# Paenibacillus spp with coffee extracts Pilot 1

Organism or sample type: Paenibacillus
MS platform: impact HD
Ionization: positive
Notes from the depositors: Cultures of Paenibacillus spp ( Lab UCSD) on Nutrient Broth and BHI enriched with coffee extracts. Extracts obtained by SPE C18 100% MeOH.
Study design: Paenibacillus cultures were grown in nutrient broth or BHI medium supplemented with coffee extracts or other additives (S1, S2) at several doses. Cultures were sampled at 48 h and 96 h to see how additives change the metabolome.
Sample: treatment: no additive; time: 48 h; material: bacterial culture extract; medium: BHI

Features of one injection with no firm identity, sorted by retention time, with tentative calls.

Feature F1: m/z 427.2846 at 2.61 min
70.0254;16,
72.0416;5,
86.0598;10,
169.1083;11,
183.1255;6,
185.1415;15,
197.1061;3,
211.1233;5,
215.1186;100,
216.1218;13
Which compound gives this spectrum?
By mass alone: 169.1083 C7H13N4O+, 86.0598 C4H8NO+.

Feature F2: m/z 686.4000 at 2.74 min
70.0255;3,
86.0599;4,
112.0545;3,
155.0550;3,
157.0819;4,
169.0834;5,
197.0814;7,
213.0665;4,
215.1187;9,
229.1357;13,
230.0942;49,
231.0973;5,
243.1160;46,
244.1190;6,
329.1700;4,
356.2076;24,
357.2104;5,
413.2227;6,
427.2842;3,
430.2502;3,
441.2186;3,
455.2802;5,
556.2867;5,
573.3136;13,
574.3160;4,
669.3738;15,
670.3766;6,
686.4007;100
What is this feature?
Neutral losses: NH3 to 669.3738. By mass alone: 86.0599 C4H8NO+.

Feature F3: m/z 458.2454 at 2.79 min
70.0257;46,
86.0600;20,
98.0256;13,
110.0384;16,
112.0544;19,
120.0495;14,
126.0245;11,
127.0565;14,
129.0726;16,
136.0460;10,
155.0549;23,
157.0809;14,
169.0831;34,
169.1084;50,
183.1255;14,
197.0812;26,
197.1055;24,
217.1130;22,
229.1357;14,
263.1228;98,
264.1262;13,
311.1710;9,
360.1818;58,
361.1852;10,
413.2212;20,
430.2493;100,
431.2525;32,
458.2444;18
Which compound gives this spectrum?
Neutral losses: CO to 430.2493, CH3NO to 413.2212. By mass alone: 86.0600 C4H8NO+.

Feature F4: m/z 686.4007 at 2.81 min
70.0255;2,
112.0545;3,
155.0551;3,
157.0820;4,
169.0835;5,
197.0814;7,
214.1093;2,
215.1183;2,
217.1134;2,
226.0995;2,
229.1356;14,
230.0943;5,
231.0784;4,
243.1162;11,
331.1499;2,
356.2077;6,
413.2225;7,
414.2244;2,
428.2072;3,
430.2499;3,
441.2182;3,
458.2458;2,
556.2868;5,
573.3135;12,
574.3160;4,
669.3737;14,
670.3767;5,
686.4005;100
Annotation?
Neutral losses: NH3 to 669.3737.

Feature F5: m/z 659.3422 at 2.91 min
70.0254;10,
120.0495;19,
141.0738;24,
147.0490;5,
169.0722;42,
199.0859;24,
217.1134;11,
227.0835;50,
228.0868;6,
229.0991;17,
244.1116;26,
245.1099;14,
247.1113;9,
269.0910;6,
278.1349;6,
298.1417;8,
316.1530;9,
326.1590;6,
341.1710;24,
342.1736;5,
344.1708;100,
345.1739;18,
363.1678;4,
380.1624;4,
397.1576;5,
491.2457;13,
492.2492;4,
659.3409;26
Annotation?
Tentative composition C32H47N6O9+. This spectrum alone may not be enough to confirm it.
Possible structures for C32H46N6O9 [M+H]+ (probability): 17% CC(N)C(=O)N1CCCC1C(=O)NC(Cc1ccccc1)C(=O)N1CCCC1C(=O)NC(CCC(=O)O)C(=O)NC(C(=O)O)C(C)C (in silico); 83% something else

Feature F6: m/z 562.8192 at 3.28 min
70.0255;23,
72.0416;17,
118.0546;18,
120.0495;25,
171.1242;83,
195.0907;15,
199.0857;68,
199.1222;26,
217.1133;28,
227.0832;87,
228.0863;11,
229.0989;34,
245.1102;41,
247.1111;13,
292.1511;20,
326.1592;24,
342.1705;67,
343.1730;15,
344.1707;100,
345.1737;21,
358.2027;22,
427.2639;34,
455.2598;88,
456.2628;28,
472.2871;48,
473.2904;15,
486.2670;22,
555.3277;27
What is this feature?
No confident match or formula.

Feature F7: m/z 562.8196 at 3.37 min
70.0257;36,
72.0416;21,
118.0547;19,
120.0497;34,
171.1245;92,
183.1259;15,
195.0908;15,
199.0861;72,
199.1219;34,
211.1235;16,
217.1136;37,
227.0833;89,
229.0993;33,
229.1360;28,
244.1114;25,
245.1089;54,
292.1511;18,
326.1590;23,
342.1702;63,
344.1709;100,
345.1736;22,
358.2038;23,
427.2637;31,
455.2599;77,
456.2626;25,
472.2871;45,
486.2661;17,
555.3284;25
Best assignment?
Not annotated.

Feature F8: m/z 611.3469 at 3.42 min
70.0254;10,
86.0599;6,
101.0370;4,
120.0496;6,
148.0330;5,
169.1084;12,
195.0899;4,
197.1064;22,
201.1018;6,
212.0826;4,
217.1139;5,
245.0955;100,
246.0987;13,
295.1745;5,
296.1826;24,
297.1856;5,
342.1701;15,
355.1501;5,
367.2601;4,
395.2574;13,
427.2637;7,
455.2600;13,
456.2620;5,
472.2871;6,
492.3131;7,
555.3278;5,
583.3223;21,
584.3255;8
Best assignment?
By mass alone: 169.1084 C7H13N4O+, 86.0599 C4H8NO+.

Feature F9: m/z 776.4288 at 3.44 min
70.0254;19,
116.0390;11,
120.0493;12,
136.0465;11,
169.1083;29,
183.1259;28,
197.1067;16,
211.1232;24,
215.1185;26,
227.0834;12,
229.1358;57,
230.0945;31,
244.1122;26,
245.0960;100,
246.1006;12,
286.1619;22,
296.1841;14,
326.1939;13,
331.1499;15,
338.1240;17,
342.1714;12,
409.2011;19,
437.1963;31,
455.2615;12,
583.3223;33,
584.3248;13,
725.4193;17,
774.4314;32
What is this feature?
By mass alone: 169.1083 C7H13N4O+.

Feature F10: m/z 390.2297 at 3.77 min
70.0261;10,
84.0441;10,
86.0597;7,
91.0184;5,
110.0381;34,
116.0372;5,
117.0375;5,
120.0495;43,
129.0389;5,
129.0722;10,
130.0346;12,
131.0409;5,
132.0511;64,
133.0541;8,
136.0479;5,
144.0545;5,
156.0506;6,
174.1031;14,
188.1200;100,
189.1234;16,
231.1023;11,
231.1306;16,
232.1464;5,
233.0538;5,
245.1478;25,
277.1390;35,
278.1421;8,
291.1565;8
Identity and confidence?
By mass alone: 86.0597 C4H8NO+, 84.0441 C4H6NO+.

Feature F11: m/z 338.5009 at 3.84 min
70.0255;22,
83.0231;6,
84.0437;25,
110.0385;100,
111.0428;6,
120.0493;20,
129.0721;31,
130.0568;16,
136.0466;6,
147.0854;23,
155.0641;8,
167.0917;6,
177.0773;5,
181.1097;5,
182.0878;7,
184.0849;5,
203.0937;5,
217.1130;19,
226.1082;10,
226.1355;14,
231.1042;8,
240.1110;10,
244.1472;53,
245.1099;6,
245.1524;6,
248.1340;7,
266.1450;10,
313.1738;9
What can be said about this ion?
By mass alone: 84.0437 C4H6NO+. Commonly read as 84.0437 (glutamate or glutamine fragment), though other structures fit.

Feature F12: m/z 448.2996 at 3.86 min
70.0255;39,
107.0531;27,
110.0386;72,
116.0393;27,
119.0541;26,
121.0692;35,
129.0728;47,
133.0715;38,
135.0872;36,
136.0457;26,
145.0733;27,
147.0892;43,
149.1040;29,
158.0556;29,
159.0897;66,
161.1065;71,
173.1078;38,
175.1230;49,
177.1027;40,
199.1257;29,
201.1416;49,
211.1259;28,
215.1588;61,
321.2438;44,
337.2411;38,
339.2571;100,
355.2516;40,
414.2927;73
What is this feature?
By mass alone: 173.1078 C11H13N2+.

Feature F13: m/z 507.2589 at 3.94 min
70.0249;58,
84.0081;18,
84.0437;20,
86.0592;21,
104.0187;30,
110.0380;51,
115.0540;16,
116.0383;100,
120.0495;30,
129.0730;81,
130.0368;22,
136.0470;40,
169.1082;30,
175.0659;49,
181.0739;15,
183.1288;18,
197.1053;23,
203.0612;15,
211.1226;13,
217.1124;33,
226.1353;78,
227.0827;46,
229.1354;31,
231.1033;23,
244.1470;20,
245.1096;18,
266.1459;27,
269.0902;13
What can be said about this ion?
By mass alone: 169.1082 C7H13N4O+, 115.0540 C9H7+, 84.0437 C4H6NO+, 84.0081 C3H2NO2+. Commonly read as 84.0437 (glutamate or glutamine fragment), though other structures fit.

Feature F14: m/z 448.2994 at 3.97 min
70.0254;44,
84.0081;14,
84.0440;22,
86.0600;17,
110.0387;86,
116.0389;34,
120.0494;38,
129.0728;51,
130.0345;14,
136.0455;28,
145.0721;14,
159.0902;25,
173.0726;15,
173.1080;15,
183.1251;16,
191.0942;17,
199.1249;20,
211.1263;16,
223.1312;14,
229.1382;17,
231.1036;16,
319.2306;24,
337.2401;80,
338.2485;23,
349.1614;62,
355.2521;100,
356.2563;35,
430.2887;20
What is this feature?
Neutral losses: H2O to 430.2887. By mass alone: 86.0600 C4H8NO+, 84.0440 C4H6NO+, 84.0081 C3H2NO2+. Commonly read as 84.0440 (glutamate or glutamine fragment), though other structures fit.

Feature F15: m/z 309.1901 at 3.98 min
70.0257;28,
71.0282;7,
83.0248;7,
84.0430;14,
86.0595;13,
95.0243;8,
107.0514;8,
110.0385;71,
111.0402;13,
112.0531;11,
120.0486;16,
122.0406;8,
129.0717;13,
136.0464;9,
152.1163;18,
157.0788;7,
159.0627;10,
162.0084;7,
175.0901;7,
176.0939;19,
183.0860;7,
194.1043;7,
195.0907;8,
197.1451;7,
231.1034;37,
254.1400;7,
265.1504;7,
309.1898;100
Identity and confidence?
By mass alone: 95.0243 C4H3N2O+, 86.0595 C4H8NO+.

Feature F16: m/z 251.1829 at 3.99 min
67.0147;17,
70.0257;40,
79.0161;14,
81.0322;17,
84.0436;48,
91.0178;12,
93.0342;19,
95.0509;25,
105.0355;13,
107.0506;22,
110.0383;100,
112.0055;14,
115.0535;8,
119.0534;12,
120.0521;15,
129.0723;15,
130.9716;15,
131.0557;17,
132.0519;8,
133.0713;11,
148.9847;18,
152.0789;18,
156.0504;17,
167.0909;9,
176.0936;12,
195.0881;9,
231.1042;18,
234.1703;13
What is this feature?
By mass alone: 84.0436 C4H6NO+. Commonly read as 84.0436 (glutamate or glutamine fragment), though other structures fit.

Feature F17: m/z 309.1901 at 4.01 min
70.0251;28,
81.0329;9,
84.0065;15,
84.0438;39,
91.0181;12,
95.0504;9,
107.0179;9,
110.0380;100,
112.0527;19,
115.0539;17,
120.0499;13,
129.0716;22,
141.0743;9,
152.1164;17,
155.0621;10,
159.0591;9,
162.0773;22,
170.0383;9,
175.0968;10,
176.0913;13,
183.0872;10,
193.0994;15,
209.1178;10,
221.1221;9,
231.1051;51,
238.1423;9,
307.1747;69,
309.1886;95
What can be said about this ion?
By mass alone: 84.0438 C4H6NO+. Commonly read as 84.0438 (glutamate or glutamine fragment), though other structures fit.

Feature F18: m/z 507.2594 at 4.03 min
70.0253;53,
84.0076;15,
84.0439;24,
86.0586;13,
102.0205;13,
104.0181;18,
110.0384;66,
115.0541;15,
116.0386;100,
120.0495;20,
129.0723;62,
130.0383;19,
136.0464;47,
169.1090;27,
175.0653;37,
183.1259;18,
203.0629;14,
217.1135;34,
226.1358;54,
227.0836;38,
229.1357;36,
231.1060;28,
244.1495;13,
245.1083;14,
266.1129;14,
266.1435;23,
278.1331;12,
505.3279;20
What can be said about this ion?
By mass alone: 115.0541 C9H7+, 84.0439 C4H6NO+, 84.0076 C3H2NO2+. Commonly read as 84.0439 (glutamate or glutamine fragment), though other structures fit.

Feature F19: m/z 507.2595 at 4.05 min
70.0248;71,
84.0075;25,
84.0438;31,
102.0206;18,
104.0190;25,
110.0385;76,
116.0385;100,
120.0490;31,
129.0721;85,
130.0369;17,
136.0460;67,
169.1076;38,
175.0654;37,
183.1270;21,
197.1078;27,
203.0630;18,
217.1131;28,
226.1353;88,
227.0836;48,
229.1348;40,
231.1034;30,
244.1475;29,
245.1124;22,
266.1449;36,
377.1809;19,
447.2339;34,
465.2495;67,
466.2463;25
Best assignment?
Neutral losses: C2H2O to 465.2495. By mass alone: 169.1076 C7H13N4O+, 84.0438 C4H6NO+, 84.0075 C3H2NO2+. Commonly read as 84.0438 (glutamate or glutamine fragment), though other structures fit.
